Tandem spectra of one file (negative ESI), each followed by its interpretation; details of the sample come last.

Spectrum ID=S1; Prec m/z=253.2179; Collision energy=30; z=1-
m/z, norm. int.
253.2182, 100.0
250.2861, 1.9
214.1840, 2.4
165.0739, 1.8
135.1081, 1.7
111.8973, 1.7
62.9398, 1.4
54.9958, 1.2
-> Tentative composition C16H29O2-. Elutes at 610 s.

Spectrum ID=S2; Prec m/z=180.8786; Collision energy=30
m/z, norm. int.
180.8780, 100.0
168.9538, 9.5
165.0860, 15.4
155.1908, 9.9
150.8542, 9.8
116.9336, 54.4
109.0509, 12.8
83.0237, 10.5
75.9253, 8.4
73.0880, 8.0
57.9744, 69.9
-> Reads as inorganic or metal-containing ion. This scan alone may not settle the call. Elutes at 611 s.

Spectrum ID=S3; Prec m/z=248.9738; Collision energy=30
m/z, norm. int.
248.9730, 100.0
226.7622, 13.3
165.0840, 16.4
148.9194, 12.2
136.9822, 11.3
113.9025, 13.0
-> Reads as inorganic or metal-containing ion. Elutes at 612 s.

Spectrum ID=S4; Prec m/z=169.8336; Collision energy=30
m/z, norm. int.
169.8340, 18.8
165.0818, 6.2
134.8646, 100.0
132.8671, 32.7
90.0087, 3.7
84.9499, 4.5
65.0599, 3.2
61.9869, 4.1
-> Reads as inorganic or metal-containing ion. Elutes at 612 s.

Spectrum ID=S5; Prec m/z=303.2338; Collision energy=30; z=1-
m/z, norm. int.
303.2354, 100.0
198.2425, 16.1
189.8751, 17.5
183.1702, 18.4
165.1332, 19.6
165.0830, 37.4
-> Tentative composition C20H31O2-. This scan alone may not settle the call. Much of the strong signal is not assigned to this ion. Elutes at 612 s.

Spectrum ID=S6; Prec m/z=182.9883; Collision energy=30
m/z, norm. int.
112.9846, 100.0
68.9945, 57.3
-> The ion is C3HF6O2-. This scan alone may not settle the call. Elutes at 613 s.

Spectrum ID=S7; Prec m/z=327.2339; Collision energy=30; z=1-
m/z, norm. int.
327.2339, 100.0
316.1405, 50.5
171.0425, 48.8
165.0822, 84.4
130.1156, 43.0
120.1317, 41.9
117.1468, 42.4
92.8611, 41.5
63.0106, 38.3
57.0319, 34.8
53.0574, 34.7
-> The ion is C22H31O2-. This scan alone may not settle the call. Much of the strong signal is not assigned to this ion. Elutes at 613 s.

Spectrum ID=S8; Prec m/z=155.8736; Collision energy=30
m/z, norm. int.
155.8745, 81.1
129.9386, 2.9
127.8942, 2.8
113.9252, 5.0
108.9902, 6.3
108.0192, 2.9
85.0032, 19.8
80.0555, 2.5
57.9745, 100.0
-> Reads as inorganic or metal-containing ion. This scan alone may not settle the call. Elutes at 613 s.

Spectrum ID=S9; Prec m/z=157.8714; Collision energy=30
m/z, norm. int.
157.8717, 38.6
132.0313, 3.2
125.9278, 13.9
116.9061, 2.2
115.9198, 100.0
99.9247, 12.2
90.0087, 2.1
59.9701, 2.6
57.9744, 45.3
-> Reads as inorganic or metal-containing ion. The spectrum may be mixed. Elutes at 613 s.

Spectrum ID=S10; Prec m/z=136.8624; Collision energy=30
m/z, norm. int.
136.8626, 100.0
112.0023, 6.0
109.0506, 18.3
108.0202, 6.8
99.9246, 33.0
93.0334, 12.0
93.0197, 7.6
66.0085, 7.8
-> No annotation. The spectrum may be mixed. Elutes at 614 s.

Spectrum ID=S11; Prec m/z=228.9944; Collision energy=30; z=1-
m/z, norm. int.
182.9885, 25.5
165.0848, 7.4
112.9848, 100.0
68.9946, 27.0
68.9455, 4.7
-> Tentative composition C4H3F6O4-. This scan alone may not settle the call. Elutes at 614 s.

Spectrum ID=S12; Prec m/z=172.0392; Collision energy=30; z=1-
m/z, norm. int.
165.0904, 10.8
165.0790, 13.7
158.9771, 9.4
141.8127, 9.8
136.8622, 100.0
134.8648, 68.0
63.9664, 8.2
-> Reads as inorganic or metal-containing ion. The spectrum may be mixed. Elutes at 615 s.

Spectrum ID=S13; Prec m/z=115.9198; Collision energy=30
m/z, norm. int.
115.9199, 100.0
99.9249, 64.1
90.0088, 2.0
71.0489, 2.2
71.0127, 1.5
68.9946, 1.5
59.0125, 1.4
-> Reads as inorganic or metal-containing ion. Elutes at 616 s.

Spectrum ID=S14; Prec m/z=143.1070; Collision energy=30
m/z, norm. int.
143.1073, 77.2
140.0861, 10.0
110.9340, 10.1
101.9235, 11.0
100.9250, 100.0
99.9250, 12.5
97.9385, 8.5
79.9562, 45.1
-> Reads as inorganic or metal-containing ion. Elutes at 616 s.

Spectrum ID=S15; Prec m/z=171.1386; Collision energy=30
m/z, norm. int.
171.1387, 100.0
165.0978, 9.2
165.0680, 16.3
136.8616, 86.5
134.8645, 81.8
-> Tentative composition C10H19O2-. This scan alone may not settle the call. Much of the strong signal is not assigned to this ion. The spectrum may be mixed. Elutes at 616 s.

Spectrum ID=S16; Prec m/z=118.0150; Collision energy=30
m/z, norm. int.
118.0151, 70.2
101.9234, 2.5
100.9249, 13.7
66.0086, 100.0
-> The ion is C3H4NO4-. This scan alone may not settle the call. Elutes at 617 s.

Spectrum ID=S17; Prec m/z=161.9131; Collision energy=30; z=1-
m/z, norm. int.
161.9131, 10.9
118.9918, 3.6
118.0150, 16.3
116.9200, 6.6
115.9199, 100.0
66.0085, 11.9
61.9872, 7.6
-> Reads as inorganic or metal-containing ion. Elutes at 617 s.

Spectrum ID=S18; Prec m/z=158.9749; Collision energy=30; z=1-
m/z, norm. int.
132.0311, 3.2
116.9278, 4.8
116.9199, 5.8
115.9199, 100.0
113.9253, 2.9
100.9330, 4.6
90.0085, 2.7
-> Reads as inorganic or metal-containing ion. Elutes at 617 s.

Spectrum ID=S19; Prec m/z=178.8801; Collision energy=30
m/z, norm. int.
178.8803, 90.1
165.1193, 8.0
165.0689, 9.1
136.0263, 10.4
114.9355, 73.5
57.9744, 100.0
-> Reads as inorganic or metal-containing ion. Elutes at 617 s.

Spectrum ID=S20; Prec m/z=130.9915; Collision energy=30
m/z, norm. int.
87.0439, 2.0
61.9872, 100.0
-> Reads as inorganic or metal-containing ion. This scan alone may not settle the call. Elutes at 617 s.

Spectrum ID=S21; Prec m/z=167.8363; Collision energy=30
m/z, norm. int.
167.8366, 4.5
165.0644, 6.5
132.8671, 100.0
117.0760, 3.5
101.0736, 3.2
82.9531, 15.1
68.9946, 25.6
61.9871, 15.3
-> Reads as inorganic or metal-containing ion. Elutes at 617 s.

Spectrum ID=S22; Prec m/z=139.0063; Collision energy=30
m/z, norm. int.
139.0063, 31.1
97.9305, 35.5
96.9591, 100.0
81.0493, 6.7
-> Tentative composition C3H7O4S-. This scan alone may not settle the call. The spectrum may be mixed. Elutes at 618 s.

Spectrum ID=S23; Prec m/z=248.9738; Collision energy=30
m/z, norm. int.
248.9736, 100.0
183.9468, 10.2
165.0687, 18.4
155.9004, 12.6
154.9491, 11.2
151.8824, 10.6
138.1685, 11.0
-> Reads as inorganic or metal-containing ion. Elutes at 618 s.

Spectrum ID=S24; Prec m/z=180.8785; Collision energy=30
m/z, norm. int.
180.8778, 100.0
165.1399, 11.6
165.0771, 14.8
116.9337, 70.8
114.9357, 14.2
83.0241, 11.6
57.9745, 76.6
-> Reads as inorganic or metal-containing ion. Elutes at 619 s.

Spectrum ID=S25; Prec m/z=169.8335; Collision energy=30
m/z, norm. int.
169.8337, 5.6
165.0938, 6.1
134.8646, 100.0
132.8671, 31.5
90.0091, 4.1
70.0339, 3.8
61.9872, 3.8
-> Reads as inorganic or metal-containing ion. This scan alone may not settle the call. Elutes at 620 s.

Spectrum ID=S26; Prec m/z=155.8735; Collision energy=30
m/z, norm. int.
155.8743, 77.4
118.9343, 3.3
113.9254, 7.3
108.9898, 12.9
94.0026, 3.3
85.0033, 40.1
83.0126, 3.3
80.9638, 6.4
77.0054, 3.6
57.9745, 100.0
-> Reads as inorganic or metal-containing ion. This scan alone may not settle the call. Elutes at 621 s.

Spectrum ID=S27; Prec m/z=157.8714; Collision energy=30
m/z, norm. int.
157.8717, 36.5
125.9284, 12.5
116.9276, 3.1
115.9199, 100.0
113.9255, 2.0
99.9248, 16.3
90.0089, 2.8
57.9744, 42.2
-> Reads as inorganic or metal-containing ion. The spectrum may be mixed. Elutes at 621 s.

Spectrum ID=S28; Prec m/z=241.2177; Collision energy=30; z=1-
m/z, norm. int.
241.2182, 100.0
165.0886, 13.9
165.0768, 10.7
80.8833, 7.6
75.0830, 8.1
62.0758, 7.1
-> Tentative composition C15H29O2-. Elutes at 622 s.

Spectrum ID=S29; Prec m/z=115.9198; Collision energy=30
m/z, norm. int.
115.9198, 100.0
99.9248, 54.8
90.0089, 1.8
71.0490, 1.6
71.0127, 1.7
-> Reads as inorganic or metal-containing ion. Elutes at 622 s.

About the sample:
Species: Homo sapiens
MS platform: Thermo Q Exactive Orbitrap
Run details: material: cultured cells; method: negative mode, reversed phase; strain: 5637 bladder cancer cell line; time: 24 h; treatment: Hypoxia plus glucose restriction; chromatography: Reversed phase; Acquity UPLC HSS T3 (150 x 2.1mm,1.8um)
Project: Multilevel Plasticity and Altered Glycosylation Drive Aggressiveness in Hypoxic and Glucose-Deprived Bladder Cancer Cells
